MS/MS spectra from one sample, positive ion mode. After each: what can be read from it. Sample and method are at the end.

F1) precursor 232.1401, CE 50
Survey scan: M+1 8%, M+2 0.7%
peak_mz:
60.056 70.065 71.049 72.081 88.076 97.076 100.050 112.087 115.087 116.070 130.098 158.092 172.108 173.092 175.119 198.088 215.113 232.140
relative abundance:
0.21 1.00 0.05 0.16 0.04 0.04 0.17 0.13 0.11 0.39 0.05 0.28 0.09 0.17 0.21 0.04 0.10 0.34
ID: Tentatively Gly-Arg, N=C(N)NCCCC(NC(=O)CN)C(=O)O or a related isomer (C8H17N5O3, [M+H]+). Class: Carboxylic acids and derivatives. RT 14.1 min.
Structure candidates for C8H17N5O3 [M+H]+, most likely first: Gly-Arg, N=C(N)NCCCC(NC(=O)CN)C(=O)O 0.66; Arginylglycine, N=C(N)NCCCC(N)C(=O)NCC(=O)O 0.03; other 0.31
Annotated peaks: 70.065 C4H8N+ (loss of C4H10N4O3); 71.049 C4H7O+ (loss of C4H11N5O2); 72.081 C4H10N+ (loss of C4H8N4O3); 88.076 C4H10NO+ (loss of C4H8N4O2); 97.076 C5H9N2+ (loss of C3H9N3O3); 100.050 C3H6N3O+ (loss of C5H12N2O2); 112.087 C5H10N3+ (loss of C3H8N2O3); 115.087 C5H11N2O+ (loss of C3H7N3O2); 116.070 C5H10NO2+ (loss of C3H8N4O); 130.098 C5H12N3O+ (loss of C3H6N2O2); 158.092 C6H12N3O2+ (loss of C2H6N2O); 172.108 C7H14N3O2+ (loss of CH4N2O); 173.092 C7H13N2O3+ (loss of CH5N3); 175.119 C6H15N4O2+ (loss of C2H3NO); 215.113 C8H15N4O3+ (loss of NH3); 232.140 precursor

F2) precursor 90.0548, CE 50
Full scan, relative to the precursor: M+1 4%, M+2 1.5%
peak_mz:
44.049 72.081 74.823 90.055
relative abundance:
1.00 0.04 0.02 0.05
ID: [M+H]+ of C3H7NO2; best candidate, uncertain: Alanine, CC(N)C(=O)O. Class: Carboxylic acids and derivatives. RT 14.1 min.
Structure candidates for C3H7NO2 [M+H]+, most likely first: Alanine, CC(N)C(=O)O 0.51; Sarcosine, CNCC(=O)O 0.13; other 0.36
Annotated peaks: 44.049 C2H6N+ (loss of CH2O2); 90.055 precursor

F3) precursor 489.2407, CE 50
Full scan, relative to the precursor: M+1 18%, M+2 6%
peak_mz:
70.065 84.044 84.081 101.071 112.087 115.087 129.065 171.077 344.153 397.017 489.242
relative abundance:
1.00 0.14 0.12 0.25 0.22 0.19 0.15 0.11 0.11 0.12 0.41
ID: Ion C18H33N8O8+, likely [M+H]+ of C18H32N8O8; structure open. RT 14.1 min.
Annotated peaks: 70.065 C4H8N+; 84.044 C4H6NO+; 84.081 C5H10N+; 101.071 C4H9N2O+; 112.087 C5H10N3+; 115.087 C5H11N2O+; 129.065 C5H9N2O2+; 171.077 C7H11N2O3+; 489.242 precursor

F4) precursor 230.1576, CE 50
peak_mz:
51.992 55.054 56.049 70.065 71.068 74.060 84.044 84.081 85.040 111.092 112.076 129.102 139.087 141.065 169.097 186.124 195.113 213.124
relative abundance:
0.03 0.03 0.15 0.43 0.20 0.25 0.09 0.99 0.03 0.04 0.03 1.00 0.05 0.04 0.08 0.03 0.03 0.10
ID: Best ion formula, uncertain: C11H21N2O3+. The selected precursor is its M+1 isotope peak. The spectrum may be mixed. RT 14.1 min.

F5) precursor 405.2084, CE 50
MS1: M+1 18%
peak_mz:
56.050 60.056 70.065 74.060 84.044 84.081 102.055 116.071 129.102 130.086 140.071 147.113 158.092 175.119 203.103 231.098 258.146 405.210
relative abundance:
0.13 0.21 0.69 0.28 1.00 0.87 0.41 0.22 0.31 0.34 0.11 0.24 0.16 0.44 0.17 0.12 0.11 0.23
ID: Tentatively Glu-Thr-Arg, CC(O)C(NC(=O)C(N)CCC(=O)O)C(=O)NC(CCCN=C(N)N)C(=O)O or a related isomer (C15H28N6O7, [M+H]+). Class: Polypeptides. RT 14.1 min.
Annotated peaks: 56.050 C3H6N+; 70.065 C4H8N+; 74.060 C3H8NO+; 84.044 C4H6NO+; 84.081 C5H10N+; 102.055 C4H8NO2+; 116.071 C5H10NO2+; 129.102 C6H13N2O+; 130.086 C6H12NO2+; 140.071 C7H10NO2+; 147.113 C6H15N2O2+; 158.092 C6H12N3O2+; 175.119 C6H15N4O2+; 203.103 C8H15N2O4+; 405.210 precursor

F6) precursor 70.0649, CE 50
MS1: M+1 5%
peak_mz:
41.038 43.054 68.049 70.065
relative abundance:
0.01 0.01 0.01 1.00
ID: Composition C4H8N+; not identified further. RT 14.1 min.
Annotated peaks: 41.038 C3H5+ (loss of CH3N); 43.054 C3H7+ (loss of HCN); 70.065 precursor

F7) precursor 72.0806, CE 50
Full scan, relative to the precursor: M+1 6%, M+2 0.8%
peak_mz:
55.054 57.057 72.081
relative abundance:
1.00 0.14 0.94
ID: Composition C4H10N+; not identified further. Possibly formed in the source. RT 14.1 min.
Annotated peaks: 55.054 C4H7+ (loss of NH3); 72.081 precursor

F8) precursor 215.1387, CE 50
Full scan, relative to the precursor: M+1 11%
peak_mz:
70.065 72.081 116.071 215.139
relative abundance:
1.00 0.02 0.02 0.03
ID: [M+H]+ of C10H18N2O3; probably H-Pro-Val-OH, CC(C)C(NC(=O)C1CCCN1)C(=O)O or a near isomer. Class: Carboxylic acids and derivatives. RT 14.2 min.
Structure candidates for C10H18N2O3 [M+H]+, most likely first: H-Pro-Val-OH, CC(C)C(NC(=O)C1CCCN1)C(=O)O 0.78; other 0.22
Annotated peaks: 70.065 C4H8N+ (loss of C6H11NO3); 215.139 precursor

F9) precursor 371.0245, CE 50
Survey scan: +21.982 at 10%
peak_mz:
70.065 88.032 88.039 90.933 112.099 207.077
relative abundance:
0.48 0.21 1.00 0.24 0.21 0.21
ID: [2M+H]+ of C3H8NO6P, probably O-phosphoserine, NC(COP(=O)(O)O)C(=O)O. Another ion of the same compound would help confirm this. RT 14.2 min.
Annotated peaks: 70.065 C4H8N+; 88.039 C3H6NO2+

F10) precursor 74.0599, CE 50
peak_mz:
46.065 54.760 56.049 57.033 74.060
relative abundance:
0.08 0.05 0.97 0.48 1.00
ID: Composition C3H8NO+; not identified further. Possibly formed in the source. RT 14.2 min.
Annotated peaks: 46.065 C2H8N+ (loss of CO); 56.049 C3H6N+ (loss of H2O); 57.033 C3H5O+ (loss of NH3); 74.060 precursor

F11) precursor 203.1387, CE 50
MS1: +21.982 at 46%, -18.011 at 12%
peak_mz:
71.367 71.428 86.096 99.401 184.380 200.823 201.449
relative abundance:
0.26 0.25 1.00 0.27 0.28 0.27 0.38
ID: Composition C9H19N2O3+; not identified further. A better scan would help confirm this. Much of the strong signal is not assigned to this ion. RT 14.2 min.

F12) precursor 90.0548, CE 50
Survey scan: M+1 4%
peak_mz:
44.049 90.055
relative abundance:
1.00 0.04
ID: Composition C3H8NO2+; not identified further. A better scan would help confirm this. RT 14.2 min.
Structure candidates for C3H7NO2 [M+H]+, most likely first: Alanine, CC(N)C(=O)O 0.31; Sarcosine, CNCC(=O)O 0.03; other 0.66
Annotated peaks: 44.049 C2H6N+ (loss of CH2O2); 90.055 precursor

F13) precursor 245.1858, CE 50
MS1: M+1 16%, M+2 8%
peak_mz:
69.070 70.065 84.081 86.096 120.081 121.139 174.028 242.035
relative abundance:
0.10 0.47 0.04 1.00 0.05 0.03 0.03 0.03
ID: Tentatively H-Leu-Ile-OH, CCC(C)C(NC(=O)C(N)CC(C)C)C(=O)O or a related isomer (C12H24N2O3, [M+H]+). Class: Carboxylic acids and derivatives. RT 14.2 min.
Annotated peaks: 69.070 C5H9+ (loss of C7H16N2O3); 70.065 C4H8N+ (loss of C8H17NO3); 86.096 C5H12N+ (loss of C7H13NO3); 120.081 C8H10N+ (loss of C4H15NO3)

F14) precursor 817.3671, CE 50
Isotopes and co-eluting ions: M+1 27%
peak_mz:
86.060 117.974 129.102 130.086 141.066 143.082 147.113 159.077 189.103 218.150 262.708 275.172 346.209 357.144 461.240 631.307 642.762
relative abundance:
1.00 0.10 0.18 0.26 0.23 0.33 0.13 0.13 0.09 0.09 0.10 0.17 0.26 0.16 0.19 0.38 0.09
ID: Best ion formula, uncertain: C32H53N10O15+. RT 14.2 min.
Annotated peaks: 86.060 C4H8NO+; 129.102 C6H13N2O+; 130.086 C6H12NO2+; 141.066 C6H9N2O2+; 143.082 C6H11N2O2+; 147.113 C6H15N2O2+; 159.077 C6H11N2O3+; 218.150 C9H20N3O3+; 275.172 C12H19N8+; 357.144 C19H21N2O5+; 461.240 C25H35NO7+•

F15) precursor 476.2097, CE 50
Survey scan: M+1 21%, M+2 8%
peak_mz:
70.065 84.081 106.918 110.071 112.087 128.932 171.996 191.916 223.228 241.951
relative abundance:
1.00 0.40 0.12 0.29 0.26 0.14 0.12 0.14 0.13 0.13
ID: Small ions: 112.087 C5H10N3+, 110.071 C5H8N3+, 84.081 C5H10N+, 70.065 C4H8N+. Possible markers: 110.071 (histidine immonium), 84.081 (lysine or pipecolate immonium), 70.065 (proline immonium). RT 14.2 min.

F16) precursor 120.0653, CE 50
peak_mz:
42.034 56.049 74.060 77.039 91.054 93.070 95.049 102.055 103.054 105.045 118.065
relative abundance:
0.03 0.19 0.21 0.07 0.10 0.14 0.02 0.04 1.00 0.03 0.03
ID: Composition C4H10NO3+; not identified further. The spectrum may be mixed. RT 14.2 min.

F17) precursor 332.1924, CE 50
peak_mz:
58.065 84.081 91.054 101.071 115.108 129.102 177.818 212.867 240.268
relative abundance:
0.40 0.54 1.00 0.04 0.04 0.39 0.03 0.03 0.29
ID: Candidate ion formulas, none certain: C13H26N5O5+ 0.86. If right, neutral C13H25N5O5, [M+H]+. If C13H26N5O5+: assigned ions: 129.102 C6H13N2O+, 91.054 C7H7+, 84.081 C5H10N+, 58.065 C3H8N+. The spectrum may be mixed. RT 14.2 min.

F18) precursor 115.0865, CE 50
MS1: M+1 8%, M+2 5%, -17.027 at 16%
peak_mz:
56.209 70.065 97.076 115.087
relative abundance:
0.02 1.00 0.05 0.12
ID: Composition C5H11N2O+; not identified further. Class: Carboxylic acids and derivatives. RT 14.2 min.
Structure candidates, most likely first: 3-aminopiperidin-2-one, NC1CCCNC1=O as [M+H]+ 0.27; Ornithine, NCCCC(N)C(=O)O as [M+H-H2O]+ 0.27; prolinamide, NC(=O)C1CCCN1 as [M+H]+ 0.07; other 0.39
Annotated peaks: 70.065 C4H8N+ (loss of CH3NO); 97.076 C5H9N2+ (loss of H2O); 115.087 precursor

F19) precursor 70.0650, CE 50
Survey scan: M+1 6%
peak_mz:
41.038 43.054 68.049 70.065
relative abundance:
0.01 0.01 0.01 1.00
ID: Composition C4H8N+; not identified further. Possibly formed in the source. RT 14.2 min.
Annotated peaks: 41.038 C3H5+ (loss of CH3N); 43.054 C3H7+ (loss of HCN); 70.065 precursor

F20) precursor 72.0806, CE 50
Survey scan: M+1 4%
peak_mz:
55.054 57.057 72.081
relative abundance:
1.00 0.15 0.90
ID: Composition C4H10N+; not identified further. Possibly formed in the source. RT 14.2 min.
Annotated peaks: 55.054 C4H7+ (loss of NH3); 72.081 precursor

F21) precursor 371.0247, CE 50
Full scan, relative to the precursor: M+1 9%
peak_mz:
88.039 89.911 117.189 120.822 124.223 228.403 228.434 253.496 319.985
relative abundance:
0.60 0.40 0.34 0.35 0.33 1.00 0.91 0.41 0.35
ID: Composition C6H17N2O12P2+; not identified further. Another ion of the same compound would help confirm this. Much of the strong signal is not assigned to this ion. RT 14.2 min.

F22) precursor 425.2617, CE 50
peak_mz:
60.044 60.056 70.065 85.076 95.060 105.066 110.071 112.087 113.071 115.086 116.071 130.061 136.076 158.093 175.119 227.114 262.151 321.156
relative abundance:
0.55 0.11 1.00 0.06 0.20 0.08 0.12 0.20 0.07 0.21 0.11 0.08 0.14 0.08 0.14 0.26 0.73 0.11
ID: Tentatively CCC(C)C(NC(=O)C(N)CCCN=C(N)N)C(=O)NC(Cc1cnc[nH]1)C(=O)O or a related isomer (C18H32N8O4, [M+H]+). A better scan would help confirm this. The spectrum may be mixed. RT 14.2 min.
Annotated peaks: 60.044 C2H6NO+; 70.065 C4H8N+; 85.076 C4H9N2+; 95.060 C5H7N2+; 105.066 C3H9N2O2+; 110.071 C5H8N3+; 112.087 C5H10N3+; 113.071 C5H9N2O+; 115.086 C5H11N2O+; 116.071 C5H10NO2+; 130.061 C4H8N3O2+; 136.076 C8H10NO+; 158.093 C6H12N3O2+; 175.119 C6H15N4O2+; 227.114 C9H15N4O3+ (loss of C9H18N4O); 262.151 C9H20N5O4+ (loss of C9H13N3); 321.156 C15H21N4O4+ (loss of C3H12N4)

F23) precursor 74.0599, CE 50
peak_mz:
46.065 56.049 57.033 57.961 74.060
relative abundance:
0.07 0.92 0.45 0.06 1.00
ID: Composition C3H8NO+; not identified further. Possibly formed in the source. RT 14.2 min.
Annotated peaks: 46.065 C2H8N+ (loss of CO); 56.049 C3H6N+ (loss of H2O); 57.033 C3H5O+ (loss of NH3); 74.060 precursor

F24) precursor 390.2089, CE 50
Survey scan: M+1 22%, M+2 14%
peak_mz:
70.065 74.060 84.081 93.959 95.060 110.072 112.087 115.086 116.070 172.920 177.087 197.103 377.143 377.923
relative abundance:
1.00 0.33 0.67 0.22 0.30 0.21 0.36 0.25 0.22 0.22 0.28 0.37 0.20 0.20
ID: Candidate ion formulas, none certain: C14H28N7O6+ 0.17. Small ions: 116.070 C5H10NO2+, 115.086 C5H11N2O+, 112.087 C5H10N3+, 95.060 C5H7N2+, 84.081 C5H10N+, 74.060 C3H8NO+, 70.065 C4H8N+. Possible markers: 84.081 (lysine or pipecolate immonium), 70.065 (proline immonium). RT 14.2 min.

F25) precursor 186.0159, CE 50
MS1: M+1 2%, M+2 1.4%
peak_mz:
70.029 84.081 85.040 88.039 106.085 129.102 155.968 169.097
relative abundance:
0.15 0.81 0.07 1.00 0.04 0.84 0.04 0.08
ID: [M+H]+ of C3H8NO6P, probably O-phosphoserine, NC(COP(=O)(O)O)C(=O)O. Much of the strong signal is not assigned to this ion. RT 14.3 min.

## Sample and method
Species: Escherichia coli
Acquired on: Thermo Orbitrap Exploris 240
Run details: material: culture supernatant; dose: 4x MIC; time: 2 h; strain: clinical isolate; treatment: 4MIC CZA - 0MIC TGC; sample source: E coli bacteria medium supernatant
Project: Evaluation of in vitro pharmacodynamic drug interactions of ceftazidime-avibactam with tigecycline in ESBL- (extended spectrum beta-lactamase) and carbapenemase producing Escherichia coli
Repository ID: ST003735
